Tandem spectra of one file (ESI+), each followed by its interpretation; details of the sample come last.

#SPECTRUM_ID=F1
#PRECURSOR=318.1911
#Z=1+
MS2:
50.6776, 34
97.0645, 79 C6H9O+
99.0442, 100 C5H7O2+
115.0753, 72 C6H11O2+
END
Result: Composition C15H28NO6+; not identified further. Confidence 0.94. Retention 9.8 min. Energy setting: 30.

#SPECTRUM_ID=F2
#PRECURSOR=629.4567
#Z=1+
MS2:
109.1008, 31 C8H13+
151.1480, 23 C11H19+
195.1378, 100 C12H19O2+
338.6900, 17
END
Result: Tentative composition C42H61O4+. A better scan would help confirm this. Confidence 0.83. Retention 9.8 min. Energy setting: 30.

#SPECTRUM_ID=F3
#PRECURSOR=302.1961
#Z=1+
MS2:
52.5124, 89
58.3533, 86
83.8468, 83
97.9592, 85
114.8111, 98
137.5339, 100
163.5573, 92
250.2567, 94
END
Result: Tentative composition C15H28NO5+. A better scan would help confirm this. Much of the strong signal is not assigned to this ion. Retention 9.8 min. Energy setting: 30.

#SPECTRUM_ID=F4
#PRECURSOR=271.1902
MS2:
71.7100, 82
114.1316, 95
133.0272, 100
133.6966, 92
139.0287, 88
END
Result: Tentative composition C15H27O4+. Another ion of the same compound would help confirm this. Much of the strong signal is not assigned to this ion. The spectrum may be mixed. Retention 9.8 min. Energy setting: 30.

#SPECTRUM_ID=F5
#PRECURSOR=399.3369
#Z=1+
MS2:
61.9867, 9
133.0756, 100 C8H9N2+
END
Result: Composition C26H43N2O+; not identified further. A better scan would help confirm this. Confidence 0.96. Retention 9.8 min. Energy setting: 30.

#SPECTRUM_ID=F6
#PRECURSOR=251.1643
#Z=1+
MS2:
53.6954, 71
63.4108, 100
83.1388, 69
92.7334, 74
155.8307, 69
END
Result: Tentative composition C15H23O3+. A better scan would help confirm this. Much of the strong signal is not assigned to this ion. The spectrum may be mixed. Retention 9.8 min. Energy setting: 30.

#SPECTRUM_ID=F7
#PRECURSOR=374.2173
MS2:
50.9891, 69
62.0495, 67
74.0967, 91 C4H12N+
88.1123, 100 C5H14N+
127.9853, 73
172.1234, 66 C13H16+•
END
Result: Tentative composition C18H32NO7+. A better scan would help confirm this. Confidence 0.69. The spectrum may be mixed. Retention 9.8 min. Energy setting: 30.

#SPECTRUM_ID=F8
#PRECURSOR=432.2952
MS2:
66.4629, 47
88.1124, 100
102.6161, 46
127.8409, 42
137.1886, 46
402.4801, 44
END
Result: Tentative composition C22H42NO7+. A better scan would help confirm this. Much of the strong signal is not assigned to this ion. The spectrum may be mixed. Retention 9.8 min. Energy setting: 30.

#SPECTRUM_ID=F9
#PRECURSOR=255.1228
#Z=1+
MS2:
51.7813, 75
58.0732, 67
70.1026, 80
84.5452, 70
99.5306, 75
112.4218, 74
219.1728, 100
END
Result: Tentative composition C13H19O5+. Another ion of the same compound would help confirm this. Much of the strong signal is not assigned to this ion. The spectrum may be mixed. Retention 9.8 min. Energy setting: 30.

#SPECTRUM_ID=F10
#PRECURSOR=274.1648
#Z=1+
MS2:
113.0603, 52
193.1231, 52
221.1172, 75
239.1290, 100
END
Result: Composition C13H24NO5+; not identified further. A better scan would help confirm this. Retention 9.8 min. Energy setting: 30.

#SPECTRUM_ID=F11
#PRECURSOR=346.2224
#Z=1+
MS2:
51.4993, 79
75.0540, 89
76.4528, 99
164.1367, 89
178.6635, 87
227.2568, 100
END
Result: Tentative composition C17H32NO6+. A better scan would help confirm this. Much of the strong signal is not assigned to this ion. Retention 9.8 min. Energy setting: 30.

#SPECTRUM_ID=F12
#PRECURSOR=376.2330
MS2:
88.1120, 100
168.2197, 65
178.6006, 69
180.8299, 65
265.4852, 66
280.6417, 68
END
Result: Tentative composition C18H34NO7+. A better scan would help confirm this. Much of the strong signal is not assigned to this ion. Retention 9.8 min. Energy setting: 30.

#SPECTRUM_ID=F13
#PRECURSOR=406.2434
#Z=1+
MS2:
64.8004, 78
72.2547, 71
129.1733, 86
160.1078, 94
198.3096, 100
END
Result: Tentative composition C19H36NO8+. A better scan would help confirm this. Much of the strong signal is not assigned to this ion. Retention 9.8 min. Energy setting: 30.

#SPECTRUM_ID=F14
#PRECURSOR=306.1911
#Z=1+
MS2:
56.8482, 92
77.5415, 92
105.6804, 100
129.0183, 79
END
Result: Tentative composition C14H28NO6+. A better scan would help confirm this. Much of the strong signal is not assigned to this ion. Retention 9.8 min. Energy setting: 30.

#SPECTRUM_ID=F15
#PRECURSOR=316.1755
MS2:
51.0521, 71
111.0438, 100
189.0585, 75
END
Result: Tentative composition C15H26NO6+. A better scan would help confirm this. The spectrum may be mixed. Retention 9.8 min. Energy setting: 30.

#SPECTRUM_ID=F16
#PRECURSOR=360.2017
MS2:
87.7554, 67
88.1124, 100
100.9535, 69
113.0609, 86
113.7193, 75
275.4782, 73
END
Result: Composition C17H30NO7+; not identified further. Another ion of the same compound would help confirm this. Much of the strong signal is not assigned to this ion. The spectrum may be mixed. Retention 9.8 min. Energy setting: 30.

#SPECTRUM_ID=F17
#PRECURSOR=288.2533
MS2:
58.7837, 20
88.0752, 45 C4H10NO+
106.0862, 100 C4H12NO2+
128.5784, 22
199.3762, 20
229.4312, 22
END
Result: Likely Lauryl diethanolamide, CCCCCCCCCCCC(=O)N(CCO)CCO or a close isomer (C16H33NO3, [M+H]+). Confidence 0.71. The spectrum may be mixed. Retention 9.8 min. Energy setting: 30.
Possible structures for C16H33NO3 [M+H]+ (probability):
Lauryl diethanolamide, CCCCCCCCCCCC(=O)N(CCO)CCO: 44%
not listed: 56%

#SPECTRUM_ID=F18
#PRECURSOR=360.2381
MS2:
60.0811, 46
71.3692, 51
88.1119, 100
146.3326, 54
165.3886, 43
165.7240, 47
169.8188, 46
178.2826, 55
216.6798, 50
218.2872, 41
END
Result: Tentative composition C18H34NO6+. Much of the strong signal is not assigned to this ion. The spectrum may be mixed. Retention 9.8 min. Energy setting: 30.

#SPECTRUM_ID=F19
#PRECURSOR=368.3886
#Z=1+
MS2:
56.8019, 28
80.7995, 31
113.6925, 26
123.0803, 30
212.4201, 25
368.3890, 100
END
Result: Tentative composition C24H50NO+. A better scan would help confirm this. Retention 9.8 min. Energy setting: 30.

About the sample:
Sample origin: Caenorhabditis elegans
MS platform: Thermo Orbitrap ID-X Tribrid
Sample: time: day 1 adult; material: whole worms (day 1 adults); method: positive mode lipidomics, C18; genotype: osm-8(dr170) ptr-23(dr180) double mutant; medium: NGM plates with OP50, 51 mM NaCl; sample source: C.Elegans tissue
Dataset: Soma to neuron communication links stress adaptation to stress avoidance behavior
